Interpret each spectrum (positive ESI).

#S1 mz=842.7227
287.2465 (3), 519.4543 (3), 521.4598 (42, C36H59NO+•), 543.4434 (8, C35H59O4+), 545.4857 (8), 547.4594 (20, C34H61NO4+•), 549.4774 (33, C34H63NO4+•), 569.4454 (9), 571.4730 (8, C37H63O4+), 573.4755 (4), 575.5291 (5), 597.5125 (16), 599.5332 (5), 601.5316 (4), 625.5255 (4), 807.6895 (8, C53H91O5+), 825.1067 (6), 825.7101 (100)
Call: Best ion formula, uncertain: C53H96NO6+. Class: Glycerolipids. RT 1595 s.

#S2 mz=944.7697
269.2177 (4), 285.2334 (3), 287.2661 (3), 337.3472 (5, C23H45O+), 339.3151 (16), 597.5294 (8), 599.5665 (40, C40H73NO2+•), 601.6166 (4), 621.5634 (9, C43H73O2+), 623.5457 (100), 625.5774 (77, C39H77O5+), 627.5778 (5), 645.5612 (13, C45H73O2+), 647.5645 (8), 649.5671 (9), 671.5587 (5, C43H75O5+), 909.8221 (7), 927.8172 (94)
Call: Best ion formula, uncertain: C61H102NO6+. Class: Glycerolipids. RT 1603 s.

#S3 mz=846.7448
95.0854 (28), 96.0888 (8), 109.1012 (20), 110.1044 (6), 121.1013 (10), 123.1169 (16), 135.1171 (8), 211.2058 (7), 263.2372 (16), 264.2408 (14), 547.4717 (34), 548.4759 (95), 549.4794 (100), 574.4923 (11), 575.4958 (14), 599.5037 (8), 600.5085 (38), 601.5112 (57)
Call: Composition C53H98NO6+; not identified further. What was isolated is the M+2 isotope of that ion. RT 1609 s.

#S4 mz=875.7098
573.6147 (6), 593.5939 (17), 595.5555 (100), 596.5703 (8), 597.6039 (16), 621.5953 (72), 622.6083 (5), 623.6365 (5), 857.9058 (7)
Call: Composition C55H96NaO6+; not identified further. This scan alone may not settle the call. RT 1613 s.

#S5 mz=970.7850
293.2447 (2), 311.2472 (3), 313.2485 (3), 339.3177 (13), 623.5736 (16, C43H75O2+), 625.5621 (100), 627.5722 (5, C42H75O3+), 647.5530 (6, C48H71+), 649.5808 (52, C44H75NO2+•), 651.5781 (6), 671.5564 (10), 697.5453 (6), 935.8649 (3), 953.8445 (54)
Call: Best ion formula, uncertain: C63H104NO6+. Class: Glycerolipids. RT 1614 s.

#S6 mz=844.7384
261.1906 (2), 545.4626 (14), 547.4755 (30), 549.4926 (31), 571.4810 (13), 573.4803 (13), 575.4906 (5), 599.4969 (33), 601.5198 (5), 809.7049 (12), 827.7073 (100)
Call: Composition C53H98NO6+; not identified further. This scan alone may not settle the call. RT 1616 s.

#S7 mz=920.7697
311.2457 (3), 313.3070 (2), 337.3617 (2), 339.3012 (7), 573.5118 (14), 575.5150 (46), 597.5002 (6), 599.5253 (52, C36H71O6+), 601.5367 (54, C43H69O+), 603.5352 (2), 621.5343 (21, C38H71NO5+•), 623.5212 (15), 625.5386 (23, C38H73O6+), 627.6365 (2), 647.5229 (8, C40H71O6+), 649.5396 (8, C40H73O6+), 885.7706 (8), 903.7952 (100)
Call: Best ion formula, uncertain: C59H102NO6+. Class: Glycerolipids. RT 1616 s.

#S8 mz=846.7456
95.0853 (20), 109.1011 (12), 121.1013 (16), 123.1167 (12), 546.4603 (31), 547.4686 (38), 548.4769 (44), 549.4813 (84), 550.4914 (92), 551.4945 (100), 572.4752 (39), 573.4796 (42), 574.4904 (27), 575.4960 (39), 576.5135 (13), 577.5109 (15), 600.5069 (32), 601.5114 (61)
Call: Composition C53H98NO6+; not identified further. What was isolated is the M+2 isotope of that ion. RT 1618 s.

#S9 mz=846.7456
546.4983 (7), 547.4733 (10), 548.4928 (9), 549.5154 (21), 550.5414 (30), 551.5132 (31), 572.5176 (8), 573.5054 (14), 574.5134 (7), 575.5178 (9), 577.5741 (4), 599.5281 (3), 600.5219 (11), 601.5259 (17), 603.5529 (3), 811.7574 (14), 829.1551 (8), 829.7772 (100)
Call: Composition C53H98NO6+; not identified further. What was isolated is the M+2 isotope of that ion. RT 1618 s.

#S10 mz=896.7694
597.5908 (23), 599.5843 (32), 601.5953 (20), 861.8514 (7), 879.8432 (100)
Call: Best ion formula, uncertain: C57H102NO6+. Some main peaks are unassigned, so the spectrum may be mixed. RT 1620 s.

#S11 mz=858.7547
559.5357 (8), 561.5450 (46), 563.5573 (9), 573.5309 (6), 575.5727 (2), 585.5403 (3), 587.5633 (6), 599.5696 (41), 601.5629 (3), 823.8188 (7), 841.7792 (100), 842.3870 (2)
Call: Composition C54H100NO6+; not identified further. This scan alone may not settle the call. Some main peaks are unassigned, so the spectrum may be mixed. RT 1627 s.

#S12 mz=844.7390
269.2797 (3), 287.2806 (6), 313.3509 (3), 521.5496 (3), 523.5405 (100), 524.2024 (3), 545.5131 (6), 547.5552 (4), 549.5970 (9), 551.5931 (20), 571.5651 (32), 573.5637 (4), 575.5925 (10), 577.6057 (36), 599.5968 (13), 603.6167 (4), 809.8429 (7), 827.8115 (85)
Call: Composition C53H98NO6+; not identified further. This scan alone may not settle the call. RT 1629 s.

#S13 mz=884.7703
575.5939 (2), 585.5247 (14, C39H69O3+), 587.5385 (32, C39H71O3+), 589.5128 (15), 597.5243 (5, C40H69O3+), 599.5381 (29, C40H71O3+), 601.5542 (6, C40H73O3+), 603.5615 (2), 625.5454 (2), 849.7523 (7), 867.7687 (100, C56H101NO5+•)
Call: Best ion formula, uncertain: C56H102NO6+. RT 1630 s.

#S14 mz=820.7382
521.4960 (100, C34H65O3+), 522.1849 (2), 523.4368 (2), 547.5118 (23, C36H67O3+), 549.5280 (44), 575.5226 (38, C34H71O6+), 577.5513 (9), 603.5601 (26, C39H73NO3+•), 803.7661 (22)
Call: Best ion formula, uncertain: C51H98NO6+. RT 1632 s.

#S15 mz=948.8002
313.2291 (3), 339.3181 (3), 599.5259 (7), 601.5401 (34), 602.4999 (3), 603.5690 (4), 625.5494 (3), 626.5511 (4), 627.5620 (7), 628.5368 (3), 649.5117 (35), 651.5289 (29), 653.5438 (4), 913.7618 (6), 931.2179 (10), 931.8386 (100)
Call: Composition C61H106NO6+; not identified further. Some main peaks are unassigned, so the spectrum may be mixed. RT 1633 s.

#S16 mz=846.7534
547.5410 (100), 548.3959 (3), 549.4807 (81), 573.5219 (38, C38H69O3+), 575.5034 (75, C37H67O4+), 577.4868 (2), 601.5403 (83, C36H73O6+), 603.5194 (10), 811.7305 (11), 829.7295 (82, C53H97O6+)
Call: Composition C53H100NO6+; not identified further. Class: Glycerolipids. RT 1634 s.

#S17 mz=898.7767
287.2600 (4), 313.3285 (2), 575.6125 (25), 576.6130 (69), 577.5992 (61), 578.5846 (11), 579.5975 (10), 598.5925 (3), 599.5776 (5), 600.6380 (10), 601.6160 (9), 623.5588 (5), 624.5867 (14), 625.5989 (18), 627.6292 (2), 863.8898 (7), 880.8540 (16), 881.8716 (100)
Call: Best ion formula, uncertain: C57H102NO6+. What was isolated is the M+2 isotope of that ion. RT 1635 s.

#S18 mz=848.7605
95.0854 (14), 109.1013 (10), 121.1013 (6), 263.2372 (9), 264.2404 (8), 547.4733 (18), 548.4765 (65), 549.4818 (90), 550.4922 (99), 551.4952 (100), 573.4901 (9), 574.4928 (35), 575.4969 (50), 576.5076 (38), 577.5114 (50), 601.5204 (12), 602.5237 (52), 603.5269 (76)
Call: Composition C53H100NO6+; not identified further. What was isolated is the M+2 isotope of that ion. RT 1637 s.

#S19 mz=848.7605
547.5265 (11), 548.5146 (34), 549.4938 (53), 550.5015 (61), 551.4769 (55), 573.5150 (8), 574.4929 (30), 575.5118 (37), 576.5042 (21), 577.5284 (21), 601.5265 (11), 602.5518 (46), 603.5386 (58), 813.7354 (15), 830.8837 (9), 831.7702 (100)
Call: Composition C53H100NO6+; not identified further. What was isolated is the M+2 isotope of that ion. RT 1637 s.

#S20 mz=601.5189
93.0698 (18, C7H9+), 95.0854 (68, C7H11+), 97.1010 (21, C7H13+), 107.0855 (17, C8H11+), 109.1012 (47, C8H13+), 111.1169 (10, C8H15+), 121.1013 (36, C9H13+), 123.1170 (25, C9H15+), 133.1013 (11, C10H13+), 135.1170 (32, C10H15+), 137.1327 (13, C10H17+), 147.1172 (10, C11H15+), 149.1327 (19, C11H17+), 163.1483 (12, C12H19+), 247.2426 (10, C18H31+), 263.2375 (25, C18H31O+), 265.2530 (18, C18H33O+), 601.5193 (100, C39H69O4+ precursor)
Call: Best ion formula, uncertain: C39H69O4+. RT 1639 s.

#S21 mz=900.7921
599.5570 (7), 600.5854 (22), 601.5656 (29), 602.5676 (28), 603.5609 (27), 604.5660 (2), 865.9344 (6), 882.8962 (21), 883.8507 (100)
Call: Best ion formula, uncertain: C57H104NO6+. What was isolated is the M+2 isotope of that ion. RT 1641 s.

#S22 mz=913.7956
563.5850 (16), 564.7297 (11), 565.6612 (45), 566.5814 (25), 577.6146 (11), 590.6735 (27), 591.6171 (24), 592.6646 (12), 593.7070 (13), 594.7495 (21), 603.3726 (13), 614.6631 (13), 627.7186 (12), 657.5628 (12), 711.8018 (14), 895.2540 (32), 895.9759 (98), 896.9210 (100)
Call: Best ion formula, uncertain: C57H105N2O6+. Another ion of the same compound would help confirm this. RT 1641 s.

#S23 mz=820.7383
521.5205 (14), 523.4958 (100), 524.1884 (2), 547.4767 (63), 549.5221 (14, C36H69O3+), 551.5417 (5, C36H71O3+), 575.5385 (53, C38H71O3+), 577.5587 (6, C38H73O3+), 603.6644 (4), 785.7131 (3), 803.7443 (10)
Call: Best ion formula, uncertain: C51H98NO6+. Class: Glycerolipids. RT 1642 s.

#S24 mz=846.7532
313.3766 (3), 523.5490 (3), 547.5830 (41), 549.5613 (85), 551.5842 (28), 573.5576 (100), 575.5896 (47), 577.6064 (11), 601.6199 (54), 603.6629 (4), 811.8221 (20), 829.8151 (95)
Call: Composition C53H100NO6+; not identified further. This scan alone may not settle the call. RT 1645 s.

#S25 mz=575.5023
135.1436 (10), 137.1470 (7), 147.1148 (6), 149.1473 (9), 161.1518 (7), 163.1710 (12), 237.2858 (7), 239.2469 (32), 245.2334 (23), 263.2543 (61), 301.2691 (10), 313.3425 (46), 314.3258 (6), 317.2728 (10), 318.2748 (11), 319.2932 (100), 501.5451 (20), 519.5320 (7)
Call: Composition C37H67O4+; not identified further. This scan alone may not settle the call. RT 1647 s.

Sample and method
Species: Homo sapiens
MS platform: LTQ Velos ETD
Study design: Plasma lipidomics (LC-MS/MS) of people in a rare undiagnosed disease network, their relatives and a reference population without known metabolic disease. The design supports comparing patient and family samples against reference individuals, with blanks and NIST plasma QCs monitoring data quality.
Method: LC-MS/MS lipidomics positive mode
Material: blood plasma
Clinical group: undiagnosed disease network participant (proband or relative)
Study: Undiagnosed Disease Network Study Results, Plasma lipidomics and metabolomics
